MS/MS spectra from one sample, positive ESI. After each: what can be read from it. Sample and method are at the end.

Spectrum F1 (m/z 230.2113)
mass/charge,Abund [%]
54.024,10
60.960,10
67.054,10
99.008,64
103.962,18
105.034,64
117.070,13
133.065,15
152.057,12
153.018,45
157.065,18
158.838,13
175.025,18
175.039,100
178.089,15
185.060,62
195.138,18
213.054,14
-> Ion formula probably C13H28NO2+. This scan alone may not settle the call. Much of the strong signal is not assigned to this ion. tR 10.8 min.

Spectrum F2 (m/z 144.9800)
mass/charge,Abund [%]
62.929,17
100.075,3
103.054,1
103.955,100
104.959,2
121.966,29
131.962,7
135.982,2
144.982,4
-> Likely inorganic or metal-containing ion. Estimated probability 0.80. tR 10.8 min.

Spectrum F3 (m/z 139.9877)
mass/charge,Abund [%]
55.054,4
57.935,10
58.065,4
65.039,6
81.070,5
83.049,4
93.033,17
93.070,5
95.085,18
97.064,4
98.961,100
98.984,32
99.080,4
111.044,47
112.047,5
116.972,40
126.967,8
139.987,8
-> Likely inorganic or metal-containing ion. This scan alone may not settle the call. Estimated probability 0.68. tR 10.8 min.

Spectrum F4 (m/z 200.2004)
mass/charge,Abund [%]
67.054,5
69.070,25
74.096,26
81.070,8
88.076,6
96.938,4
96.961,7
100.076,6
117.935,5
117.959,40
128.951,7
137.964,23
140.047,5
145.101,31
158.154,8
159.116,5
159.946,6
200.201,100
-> Ion C12H26NO+, likely [M+H]+ of C12H25NO; structure open. tR 10.9 min.

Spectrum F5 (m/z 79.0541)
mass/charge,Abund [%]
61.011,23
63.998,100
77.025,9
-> Ion formula probably C6H7+. Possibly formed in the source. tR 10.9 min.

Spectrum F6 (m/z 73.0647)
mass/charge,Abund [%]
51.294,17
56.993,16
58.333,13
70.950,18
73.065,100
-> Ion formula C4H9O+; adduct and structure open. This scan alone may not settle the call. tR 10.9 min.

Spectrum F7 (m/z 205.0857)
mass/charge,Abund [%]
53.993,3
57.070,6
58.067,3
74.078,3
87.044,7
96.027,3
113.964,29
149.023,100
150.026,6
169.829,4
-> Tentatively Monobutyl phthalate, CCCCOC(=O)c1ccccc1C(=O)O or a related isomer (C12H14O4, [M+H-H2O]+). This scan alone may not settle the call. Estimated probability 0.53. tR 10.9 min.
Candidates for C12H14O4 [M+H-H2O]+, with the chance of each: Monobutyl phthalate, CCCCOC(=O)c1ccccc1C(=O)O, p=0.40; not listed, p=0.60
Peak assignments: m/z 149.023 C8H5O3+; m/z 87.044 C4H7O2+; m/z 57.070 C4H9+

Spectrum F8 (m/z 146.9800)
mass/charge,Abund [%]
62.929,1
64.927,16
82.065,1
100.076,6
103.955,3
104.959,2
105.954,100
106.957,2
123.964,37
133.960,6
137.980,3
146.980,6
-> Likely inorganic or metal-containing ion. Estimated probability 0.80. tR 10.9 min.

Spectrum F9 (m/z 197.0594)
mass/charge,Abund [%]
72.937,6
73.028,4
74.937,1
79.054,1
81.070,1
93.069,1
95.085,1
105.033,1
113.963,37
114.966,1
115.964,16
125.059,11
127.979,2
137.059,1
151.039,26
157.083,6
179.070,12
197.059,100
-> Ion formula probably C13H9O2+. Possibly formed in the source. tR 10.9 min.

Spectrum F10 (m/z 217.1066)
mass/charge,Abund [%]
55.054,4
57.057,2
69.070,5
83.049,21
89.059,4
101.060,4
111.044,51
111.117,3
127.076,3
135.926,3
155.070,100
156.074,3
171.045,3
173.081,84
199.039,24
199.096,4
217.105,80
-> [M+H]+ of C10H16O5; best candidate, uncertain: Lactone G (AA-DEG), O=C1CCCCC(=O)OCCOCCO1. Estimated probability 0.66. tR 10.9 min.
Candidates, with the chance of each: Lactone G (AA-DEG), O=C1CCCCC(=O)OCCOCCO1 as [M+H]+, p=0.66; bis(2-hydroxyethyl) hexanedioate, O=C(CCCCC(=O)OCCO)OCCO as [M+H-H2O]+, p=0.07; 6-[2-(2-hydroxyethoxy)ethoxy]-6-oxohexanoic acid, O=C(O)CCCCC(=O)OCCOCCO as [M+H-H2O]+, p=0.06; not listed, p=0.21
Peak assignments: m/z 217.105 C10H17O5+ (precursor); m/z 173.081 C8H13O4+; m/z 155.070 C8H11O3+; m/z 111.044 C6H7O2+; m/z 101.060 C5H9O2+; m/z 89.059 C4H9O2+; m/z 83.049 C5H7O+; m/z 69.070 C5H9+; m/z 55.054 C4H7+

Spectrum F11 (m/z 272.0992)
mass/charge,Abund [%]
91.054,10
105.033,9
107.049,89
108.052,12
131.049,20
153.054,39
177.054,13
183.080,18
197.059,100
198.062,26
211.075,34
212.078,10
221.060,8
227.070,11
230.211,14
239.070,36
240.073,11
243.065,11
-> Reads as calcium adduct ion (CaC11H22NO2S+). Estimated probability 0.57. tR 11.0 min.

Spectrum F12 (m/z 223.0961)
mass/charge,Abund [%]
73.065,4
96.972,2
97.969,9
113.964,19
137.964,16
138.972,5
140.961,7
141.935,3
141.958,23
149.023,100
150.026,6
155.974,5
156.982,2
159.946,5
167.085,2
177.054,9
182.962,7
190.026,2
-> [M+H]+ of C12H14O4; best candidate, uncertain: Diethyl phthalate, CCOC(=O)c1ccccc1C(=O)OCC. Estimated probability 0.58. tR 11.0 min.
Candidates for C12H14O4 [M+H]+, with the chance of each: Diethyl phthalate, CCOC(=O)c1ccccc1C(=O)OCC, p=0.58; not listed, p=0.42
Peak assignments: m/z 177.054 C10H9O3+; m/z 149.023 C8H5O3+

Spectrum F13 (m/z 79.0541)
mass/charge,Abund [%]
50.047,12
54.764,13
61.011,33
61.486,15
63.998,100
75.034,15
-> Ion formula probably C6H7+. Possibly formed in the source. tR 11.0 min.

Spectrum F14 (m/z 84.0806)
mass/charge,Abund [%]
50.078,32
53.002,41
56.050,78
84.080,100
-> Ion C5H10N+, likely [M+H]+ of C5H9N; structure open. Estimated probability 0.76. tR 11.1 min.
Candidates for C5H9N [M+H]+, with the chance of each: Pentanenitrile, CCCCC#N, p=0.25; 2-Methylbutyronitrile, CCC(C)C#N, p=0.09; 1-methyl-1-azaspiro[2.2]pentane, CN1CC12CC2, p=0.06; not listed, p=0.60
Peak assignments: m/z 84.080 C5H10N+ (precursor); m/z 56.050 C3H6N+

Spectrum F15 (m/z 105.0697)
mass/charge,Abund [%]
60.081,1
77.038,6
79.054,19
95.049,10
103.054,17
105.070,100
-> Ion formula C8H9+; adduct and structure open. tR 11.2 min.

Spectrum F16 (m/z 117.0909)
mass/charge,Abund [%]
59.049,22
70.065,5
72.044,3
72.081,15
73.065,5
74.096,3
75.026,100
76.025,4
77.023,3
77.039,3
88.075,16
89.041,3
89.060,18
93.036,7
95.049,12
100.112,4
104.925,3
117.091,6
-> Ion formula probably C6H13O2+. This ion alone may not settle the call. Much of the strong signal is not assigned to this ion. tR 11.2 min.

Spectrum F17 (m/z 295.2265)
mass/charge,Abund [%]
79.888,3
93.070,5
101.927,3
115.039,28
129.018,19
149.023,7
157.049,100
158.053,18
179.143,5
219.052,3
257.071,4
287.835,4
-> Ion formula probably C18H31O3+. This scan alone may not settle the call. Much of the strong signal is not assigned to this ion. tR 11.2 min.

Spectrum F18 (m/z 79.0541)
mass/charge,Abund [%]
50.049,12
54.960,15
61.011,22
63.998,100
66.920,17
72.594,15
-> Ion formula probably C6H7+. Possibly formed in the source. tR 11.2 min.

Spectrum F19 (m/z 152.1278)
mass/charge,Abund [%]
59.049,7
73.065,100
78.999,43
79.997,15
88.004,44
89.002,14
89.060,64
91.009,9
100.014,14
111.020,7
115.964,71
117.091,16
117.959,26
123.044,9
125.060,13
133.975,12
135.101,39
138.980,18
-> [M+NH4]+ of C6H14O3; best candidate, uncertain: 2-(2-Ethoxyethoxy)ethanol, CCOCCOCCO. Much of the strong signal is not assigned to this ion. tR 11.3 min.

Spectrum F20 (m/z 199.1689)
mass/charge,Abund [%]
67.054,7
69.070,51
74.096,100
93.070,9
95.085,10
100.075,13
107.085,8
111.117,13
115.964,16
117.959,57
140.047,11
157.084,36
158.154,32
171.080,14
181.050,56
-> Ion formula probably C12H23O2+. Much of the strong signal is not assigned to this ion. tR 11.3 min.

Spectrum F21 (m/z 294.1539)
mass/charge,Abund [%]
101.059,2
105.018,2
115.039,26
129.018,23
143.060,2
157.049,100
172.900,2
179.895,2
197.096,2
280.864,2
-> [M+NH4]+ of C12H20O7, probably Triethyl citrate, CCOC(=O)CC(O)(CC(=O)OCC)C(=O)OCC. Estimated probability 0.87. tR 11.4 min.
Candidates for C12H20O7 [M+NH4]+, with the chance of each: Triethyl citrate, CCOC(=O)CC(O)(CC(=O)OCC)C(=O)OCC, p=0.87; not listed, p=0.13
Peak assignments: m/z 157.049 C7H9O4+; m/z 129.018 C5H5O4+; m/z 115.039 C5H7O3+

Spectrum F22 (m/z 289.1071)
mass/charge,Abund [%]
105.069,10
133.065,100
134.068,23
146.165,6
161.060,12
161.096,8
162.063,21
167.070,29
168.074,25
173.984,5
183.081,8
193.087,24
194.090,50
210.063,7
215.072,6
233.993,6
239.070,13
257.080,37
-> Ion C16H17O5+, likely [M+H]+ of C16H16O5; structure open. This scan alone may not settle the call. Estimated probability 0.77. tR 11.4 min.
Peak assignments: m/z 257.080 C15H13O4+; m/z 239.070 C15H11O3+; m/z 215.072 C13H11O3+; m/z 193.087 C11H13O3+; m/z 183.081 C13H11O+; m/z 167.070 C9H11O3+; m/z 161.096 C11H13O+; m/z 161.060 C10H9O2+; m/z 133.065 C9H9O+; m/z 105.069 C8H9+

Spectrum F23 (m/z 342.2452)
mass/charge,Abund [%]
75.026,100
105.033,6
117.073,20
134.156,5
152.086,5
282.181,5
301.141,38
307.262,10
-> Ion formula probably C19H36NO2S+. This scan alone may not settle the call. Estimated probability 0.75. tR 11.4 min.
Peak assignments: m/z 117.073 C6H13S+; m/z 105.033 C7H5O+; m/z 75.026 C3H7S+

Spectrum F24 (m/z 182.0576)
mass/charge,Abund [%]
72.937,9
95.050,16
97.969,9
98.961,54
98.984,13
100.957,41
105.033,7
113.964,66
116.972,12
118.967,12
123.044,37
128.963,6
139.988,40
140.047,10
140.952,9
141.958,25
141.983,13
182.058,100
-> Likely inorganic or metal-containing ion. Estimated probability 0.80. tR 11.4 min.

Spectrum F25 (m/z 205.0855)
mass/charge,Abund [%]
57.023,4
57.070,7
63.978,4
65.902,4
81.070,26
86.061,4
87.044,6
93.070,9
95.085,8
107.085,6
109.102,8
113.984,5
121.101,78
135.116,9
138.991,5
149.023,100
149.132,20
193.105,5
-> [M+H-H2O]+ of C12H14O4; best candidate, uncertain: Monobutyl phthalate, CCCCOC(=O)c1ccccc1C(=O)O. Estimated probability 0.55. tR 11.4 min.
Candidates for C12H14O4 [M+H-H2O]+, with the chance of each: Monobutyl phthalate, CCCCOC(=O)c1ccccc1C(=O)O, p=0.55; not listed, p=0.45
Peak assignments: m/z 149.023 C8H5O3+; m/z 121.101 C9H13+; m/z 107.085 C8H11+; m/z 93.070 C7H9+; m/z 87.044 C4H7O2+; m/z 81.070 C6H9+; m/z 57.070 C4H9+

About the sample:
Listed for the study as a whole: Bacteria, Fungi
Acquired on: Q Exactive Plus
Preparation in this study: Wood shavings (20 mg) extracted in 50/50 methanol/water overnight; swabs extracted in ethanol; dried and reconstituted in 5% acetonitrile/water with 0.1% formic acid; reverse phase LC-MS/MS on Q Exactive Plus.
Sample: material: wood shavings extract; method: reverse phase LC-MS/MS, Q Exactive Plus; extract: 50% methanol soak
Project: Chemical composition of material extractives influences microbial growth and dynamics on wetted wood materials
Keywords: metabolomics, built environment, wood
MassIVE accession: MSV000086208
